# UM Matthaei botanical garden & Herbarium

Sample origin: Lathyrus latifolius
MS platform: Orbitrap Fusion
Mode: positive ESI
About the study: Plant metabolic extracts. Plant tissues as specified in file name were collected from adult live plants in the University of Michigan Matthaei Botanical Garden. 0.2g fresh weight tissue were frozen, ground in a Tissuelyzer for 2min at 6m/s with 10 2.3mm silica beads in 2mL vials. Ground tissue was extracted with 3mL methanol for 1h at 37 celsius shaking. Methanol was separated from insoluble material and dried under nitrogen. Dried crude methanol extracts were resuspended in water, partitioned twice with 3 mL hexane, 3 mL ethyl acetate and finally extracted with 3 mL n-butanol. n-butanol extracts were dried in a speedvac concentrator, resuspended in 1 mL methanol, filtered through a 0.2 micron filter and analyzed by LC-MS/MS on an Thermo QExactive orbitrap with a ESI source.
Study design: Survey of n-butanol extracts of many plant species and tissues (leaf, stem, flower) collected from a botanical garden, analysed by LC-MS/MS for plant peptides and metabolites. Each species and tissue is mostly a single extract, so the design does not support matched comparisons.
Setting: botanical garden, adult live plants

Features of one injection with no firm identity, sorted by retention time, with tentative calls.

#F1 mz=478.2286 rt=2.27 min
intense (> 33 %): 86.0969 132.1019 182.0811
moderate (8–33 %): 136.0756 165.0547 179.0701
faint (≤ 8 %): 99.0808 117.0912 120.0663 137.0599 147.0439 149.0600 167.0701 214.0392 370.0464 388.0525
Tentative composition C21H36NO11+. Estimated probability 0.78.
Peak assignments: 86.0969 C5H12N+; 132.1019 C6H14NO2+; 136.0756 C8H10NO+; 165.0547 C9H9O3+; 179.0701 C10H11O3+; 182.0811 C9H12NO3+

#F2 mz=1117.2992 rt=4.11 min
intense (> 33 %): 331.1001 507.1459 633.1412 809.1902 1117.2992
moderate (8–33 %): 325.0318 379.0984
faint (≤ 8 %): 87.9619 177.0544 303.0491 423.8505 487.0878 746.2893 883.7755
Tentatively COc1cc(C=CC(=O)OC2C(OC3C(Oc4cc(O)c5c(=O)c(OC6OC(COC7OC(C)C(O)C(O)C7O)C(O)C(O)C6O)c(-c6ccc(O)cc6)oc5c4)OC(CO)C(O)C3O)OC(CO)C(O)C2O)ccc1O or a related isomer (C49H58O28, [M+Na]+). Estimated probability 0.50.
Possible structures for C49H58O28 [M+Na]+ (probability): 13% COc1cc(C=CC(=O)OC2C(OC3C(Oc4cc(O)c5c(=O)c(OC6OC(COC7OC(C)C(O)C(O)C7O)C(O)C(O)C6O)c(-c6ccc(O)cc6)oc5c4)OC(CO)C(O)C3O)OC(CO)C(O)C2O)ccc1O; 11% COc1cc(C=CC(=O)OCC2OC(Oc3cc(O)c4c(=O)c(OC5OC(COC6OC(C)C(O)C(O)C6O)C(OC6OC(CO)C(O)C(O)C6O)C(O)C5O)c(-c5ccc(O)cc5)oc4c3)C(O)C(O)C2O)ccc1O; 7% COc1cc(C=CC(=O)OC2C(O)C(CO)OC(Oc3cc(O)c4c(=O)c(OC5OC(COC6OC(C)C(O)C(O)C6O)C(OC6OC(CO)C(O)C(O)C6O)C(O)C5O)c(-c5ccc(O)cc5)oc4c3)C2O)ccc1O; 4% COc1cc(C=CC(=O)OC2C(Oc3cc(O)c4c(=O)c(OC5OC(COC6OC(C)C(O)C(O)C6O)C(OC6OC(CO)C(O)C(O)C6O)C(O)C5O)c(-c5ccc(O)cc5)oc4c3)OC(CO)C(O)C2O)ccc1O; 65% not listed
Peak assignments: 177.0544 C10H9O3+; 325.0318 C15H10NaO7+; 331.1001 C12H20NaO9+; 379.0984 C25H15O4+; 1117.2992 C49H58NaO28+ (precursor)

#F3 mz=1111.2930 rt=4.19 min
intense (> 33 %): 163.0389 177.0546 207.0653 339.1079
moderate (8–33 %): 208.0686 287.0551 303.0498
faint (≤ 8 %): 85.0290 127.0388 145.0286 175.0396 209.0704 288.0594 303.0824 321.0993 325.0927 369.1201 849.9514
Ion C52H55O27+, likely [M+H]+ of C52H54O27; structure open. Likely class: Flavonoids. Estimated probability 0.84.
Peak assignments: 127.0388 C6H7O3+; 145.0286 C9H5O2+; 163.0389 C9H7O3+; 175.0396 C10H7O3+; 177.0546 C10H9O3+; 207.0653 C11H11O4+; 287.0551 C15H11O6+; 303.0498 C15H11O7+; 321.0993 C16H17O7+; 325.0927 C15H17O8+; 339.1079 C16H19O8+; 369.1201 C17H21O9+

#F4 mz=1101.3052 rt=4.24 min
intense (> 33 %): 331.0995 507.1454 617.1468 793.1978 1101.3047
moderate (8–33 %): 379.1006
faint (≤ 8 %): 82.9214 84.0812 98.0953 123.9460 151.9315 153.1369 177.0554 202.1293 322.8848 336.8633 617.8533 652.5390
Ion C49H58NaO27+, likely [M+Na]+ of C49H58O27; structure open. Likely class: Flavonoids. Another ion of the same compound would help confirm this. Estimated probability 0.73.
Peak assignments: 177.0554 C10H9O3+; 331.0995 C12H20NaO9+; 379.1006 C16H20NaO9+; 507.1454 C31H23O7+; 617.1468 C27H30NaO15+; 1101.3047 C49H58NaO27+ (precursor)

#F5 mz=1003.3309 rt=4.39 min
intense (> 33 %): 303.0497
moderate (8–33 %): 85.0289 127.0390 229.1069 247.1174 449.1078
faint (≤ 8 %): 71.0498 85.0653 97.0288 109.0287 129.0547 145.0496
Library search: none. No formula scored well. Fragments with one fitting formula: 97.0288 C5H5O2+, 85.0289 C4H5O2+.

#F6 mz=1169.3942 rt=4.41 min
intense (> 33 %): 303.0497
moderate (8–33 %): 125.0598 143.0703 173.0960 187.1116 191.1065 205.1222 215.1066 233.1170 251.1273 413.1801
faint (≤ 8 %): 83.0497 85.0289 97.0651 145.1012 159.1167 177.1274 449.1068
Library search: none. No formula scored well. Fragments with one fitting formula: 145.1012 C11H13+, 97.0651 C6H9O+.

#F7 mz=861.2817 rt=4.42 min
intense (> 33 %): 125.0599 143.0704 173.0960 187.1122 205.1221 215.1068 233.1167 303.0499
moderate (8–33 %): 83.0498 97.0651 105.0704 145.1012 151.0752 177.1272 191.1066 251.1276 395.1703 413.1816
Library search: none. No formula scored well. Fragments with one fitting formula: 145.1012 C11H13+, 105.0704 C8H9+, 97.0651 C6H9O+, 83.0498 C5H7O+.

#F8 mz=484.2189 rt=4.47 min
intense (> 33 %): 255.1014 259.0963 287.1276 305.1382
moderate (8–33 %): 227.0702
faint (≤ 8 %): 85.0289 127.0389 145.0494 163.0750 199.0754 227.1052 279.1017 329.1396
Tentative composition C23H34NO10+. A better scan would help confirm this. Estimated probability 0.85.
Peak assignments: 85.0289 C4H5O2+; 227.0702 C14H11O3+; 255.1014 C16H15O3+; 259.0963 C15H15O4+; 287.1276 C17H19O4+; 305.1382 C17H21O5+

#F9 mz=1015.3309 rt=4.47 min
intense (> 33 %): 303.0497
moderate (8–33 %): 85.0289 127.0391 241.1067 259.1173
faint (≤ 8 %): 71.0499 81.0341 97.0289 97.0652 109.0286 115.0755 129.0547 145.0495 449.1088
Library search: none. No formula scored well. Fragments with one fitting formula: 97.0289 C5H5O2+, 85.0289 C4H5O2+.

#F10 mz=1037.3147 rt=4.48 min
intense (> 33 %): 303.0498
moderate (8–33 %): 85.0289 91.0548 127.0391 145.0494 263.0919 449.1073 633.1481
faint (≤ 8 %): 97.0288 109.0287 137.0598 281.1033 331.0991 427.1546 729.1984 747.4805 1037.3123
Tentative composition C45H58NaO26+. Another ion of the same compound would help confirm this. Estimated probability 0.59.
Peak assignments: 85.0289 C4H5O2+; 91.0548 C7H7+; 97.0288 C5H5O2+; 127.0391 C6H7O3+; 137.0598 C8H9O2+; 145.0494 C6H9O4+; 263.0919 C14H15O5+; 281.1033 C14H17O6+; 331.0991 C12H20NaO9+; 1037.3123 C45H58NaO26+ (precursor)

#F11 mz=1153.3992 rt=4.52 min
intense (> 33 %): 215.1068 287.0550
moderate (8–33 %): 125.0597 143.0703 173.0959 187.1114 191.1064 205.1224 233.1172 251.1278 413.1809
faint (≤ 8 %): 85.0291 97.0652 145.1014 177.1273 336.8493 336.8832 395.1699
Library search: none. No formula scored well. Fragments with one fitting formula: 145.1014 C11H13+, 97.0652 C6H9O+, 85.0291 C4H5O2+.

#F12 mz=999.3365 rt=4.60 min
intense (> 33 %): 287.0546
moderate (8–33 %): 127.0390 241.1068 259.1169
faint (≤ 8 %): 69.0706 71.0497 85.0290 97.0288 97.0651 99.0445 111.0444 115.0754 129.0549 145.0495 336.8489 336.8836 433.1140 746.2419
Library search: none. No formula scored well. Fragments with one fitting formula: 85.0290 C4H5O2+, 69.0706 C5H9+.

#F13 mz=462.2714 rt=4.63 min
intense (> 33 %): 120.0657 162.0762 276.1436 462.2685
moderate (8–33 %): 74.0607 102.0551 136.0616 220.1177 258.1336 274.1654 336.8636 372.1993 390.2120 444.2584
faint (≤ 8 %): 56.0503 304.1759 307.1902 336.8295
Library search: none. Candidate ion formulas, none certain: C22H40NO9+ 0.73. If right, neutral C22H39NO9, [M+H]+. If C22H40NO9+: fragment formulas: 444.2584 C22H38NO8+, 390.2120 C18H32NO8+, 304.1759 C14H26NO6+, 276.1436 C12H22NO6+, 274.1654 C13H24NO5+, 258.1336 C12H20NO5+, 220.1177 C9H18NO5+, 162.0762 C6H12NO4+, 136.0616 C4H10NO4+, 120.0657 C4H10NO3+, 102.0551 C4H8NO2+, 74.0607 C3H8NO+, 56.0503 C3H6N+.

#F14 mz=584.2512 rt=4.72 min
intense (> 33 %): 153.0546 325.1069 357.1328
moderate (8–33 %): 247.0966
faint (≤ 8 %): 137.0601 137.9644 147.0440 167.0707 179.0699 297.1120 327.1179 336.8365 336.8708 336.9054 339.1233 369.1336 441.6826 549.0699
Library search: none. Candidate ion formulas, none certain: C31H38NO10+ 0.15.

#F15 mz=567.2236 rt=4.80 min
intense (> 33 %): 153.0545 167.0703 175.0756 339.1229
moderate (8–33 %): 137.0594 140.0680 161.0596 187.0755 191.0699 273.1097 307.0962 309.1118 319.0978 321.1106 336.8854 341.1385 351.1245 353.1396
Tentative composition C31H35O10+. Estimated probability 0.77.
Peak assignments: 137.0594 C8H9O2+; 153.0545 C8H9O3+; 161.0596 C10H9O2+; 167.0703 C9H11O3+; 175.0756 C11H11O2+; 187.0755 C12H11O2+; 191.0699 C11H11O3+; 307.0962 C19H15O4+; 309.1118 C19H17O4+; 319.0978 C20H15O4+; 339.1229 C20H19O5+; 341.1385 C20H21O5+; 351.1245 C21H19O5+; 353.1396 C21H21O5+

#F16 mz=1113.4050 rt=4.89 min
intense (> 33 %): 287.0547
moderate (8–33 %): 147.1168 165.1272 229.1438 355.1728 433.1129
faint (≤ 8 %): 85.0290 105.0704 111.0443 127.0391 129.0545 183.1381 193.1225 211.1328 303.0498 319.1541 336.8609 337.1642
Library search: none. No formula scored well. Fragments with one fitting formula: 147.1168 C11H15+, 111.0443 C6H7O2+.

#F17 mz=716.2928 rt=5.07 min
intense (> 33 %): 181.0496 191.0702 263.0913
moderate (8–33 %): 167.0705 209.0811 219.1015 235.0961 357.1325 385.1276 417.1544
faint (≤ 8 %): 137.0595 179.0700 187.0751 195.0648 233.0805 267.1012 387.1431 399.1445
Tentative composition C36H46NO14+. A better scan would help confirm this. Estimated probability 0.57.
Peak assignments: 137.0595 C8H9O2+; 167.0705 C9H11O3+; 179.0700 C10H11O3+; 181.0496 C9H9O4+; 187.0751 C12H11O2+; 191.0702 C11H11O3+; 195.0648 C10H11O4+; 209.0811 C11H13O4+; 219.1015 C13H15O3+; 233.0805 C13H13O4+; 235.0961 C13H15O4+; 263.0913 C14H15O5+; 267.1012 C17H15O3+; 357.1325 C20H21O6+; 385.1276 C21H21O7+; 417.1544 C22H25O8+

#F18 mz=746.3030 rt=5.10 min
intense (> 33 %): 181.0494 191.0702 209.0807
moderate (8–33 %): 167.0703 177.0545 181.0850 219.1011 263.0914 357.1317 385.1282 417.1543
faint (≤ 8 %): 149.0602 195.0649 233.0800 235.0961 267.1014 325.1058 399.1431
Tentative composition C37H48NO15+. Another ion of the same compound would help confirm this. Estimated probability 0.55.
Peak assignments: 149.0602 C9H9O2+; 167.0703 C9H11O3+; 177.0545 C10H9O3+; 181.0494 C9H9O4+; 191.0702 C11H11O3+; 195.0649 C10H11O4+; 209.0807 C11H13O4+; 219.1011 C13H15O3+; 235.0961 C13H15O4+; 263.0914 C14H15O5+; 385.1282 C21H21O7+; 399.1431 C22H23O7+; 417.1543 C22H25O8+

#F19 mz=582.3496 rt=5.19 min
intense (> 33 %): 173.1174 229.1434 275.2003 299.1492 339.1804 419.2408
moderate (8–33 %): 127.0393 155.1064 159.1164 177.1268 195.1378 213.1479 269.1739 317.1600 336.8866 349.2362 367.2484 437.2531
Tentative composition C27H52NO12+. A better scan would help confirm this. Estimated probability 0.71.
Peak assignments: 127.0393 C6H7O3+; 155.1064 C9H15O2+; 159.1164 C12H15+; 173.1174 C9H17O3+; 195.1378 C12H19O2+; 229.1434 C12H21O4+; 275.2003 C18H27O2+; 299.1492 C15H23O6+; 317.1600 C15H25O7+; 437.2531 C24H37O7+

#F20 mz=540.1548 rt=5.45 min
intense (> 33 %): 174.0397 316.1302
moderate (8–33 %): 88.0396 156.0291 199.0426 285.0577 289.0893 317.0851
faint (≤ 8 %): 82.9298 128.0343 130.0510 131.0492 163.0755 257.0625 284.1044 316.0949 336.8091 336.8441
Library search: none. Candidate ion formulas, none certain: C24H30NO11S+ 0.36. Fragments with one fitting formula: 128.0343 C5H6NO3+, 88.0396 C3H6NO2+.

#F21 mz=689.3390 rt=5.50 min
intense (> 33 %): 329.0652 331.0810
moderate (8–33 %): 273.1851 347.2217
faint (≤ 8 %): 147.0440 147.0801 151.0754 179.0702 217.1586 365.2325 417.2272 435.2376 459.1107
The ion is C33H53O15+. A better scan would help confirm this. Estimated probability 0.94.
Peak assignments: 179.0702 C10H11O3+; 273.1851 C18H25O2+; 329.0652 C17H13O7+; 331.0810 C17H15O7+; 347.2217 C21H31O4+; 365.2325 C21H33O5+; 417.2272 C24H33O6+; 435.2376 C24H35O7+

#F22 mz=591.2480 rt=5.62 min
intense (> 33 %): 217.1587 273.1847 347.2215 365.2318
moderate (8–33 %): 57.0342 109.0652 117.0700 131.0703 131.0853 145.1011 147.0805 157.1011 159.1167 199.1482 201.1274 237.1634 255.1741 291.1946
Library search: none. Candidate ion formulas, none certain: C23H43O17+ 0.83; C21H44NaO17+ 0.08. If right, neutral C23H42O17, [M+H]+. If C23H43O17+: assigned ions: 365.2318 C21H33O5+, 347.2215 C21H31O4+, 291.1946 C18H27O3+, 273.1847 C18H25O2+, 255.1741 C18H23O+, 237.1634 C18H21+, 217.1587 C15H21O+, 201.1274 C14H17O+, 199.1482 C15H19+, 159.1167 C12H15+, 157.1011 C12H13+, 147.0805 C10H11O+, 145.1011 C11H13+, 131.0853 C10H11+, 131.0703 C6H11O3+, 117.0700 C9H9+, 109.0652 C7H9O+, 57.0342 C3H5O+.

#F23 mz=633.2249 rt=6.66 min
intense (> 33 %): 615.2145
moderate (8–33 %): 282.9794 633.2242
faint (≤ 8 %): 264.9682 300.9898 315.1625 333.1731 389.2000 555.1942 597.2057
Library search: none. Candidate ion formulas, none certain: C34H37N2O8S+ 0.16. Precursor loses H2O to 615.2145.

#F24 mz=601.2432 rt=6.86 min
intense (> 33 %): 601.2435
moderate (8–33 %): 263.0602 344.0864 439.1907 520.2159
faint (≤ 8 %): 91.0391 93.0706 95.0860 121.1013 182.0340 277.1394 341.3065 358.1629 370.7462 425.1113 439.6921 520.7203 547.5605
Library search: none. No formula scored well. Precursor loses C6H10O5 to 439.1907, C12H20O10 to 277.1394. Fragments with one fitting formula: 121.1013 C9H13+, 95.0860 C7H11+, 93.0706 C7H9+, 91.0391 C3H7O3+.
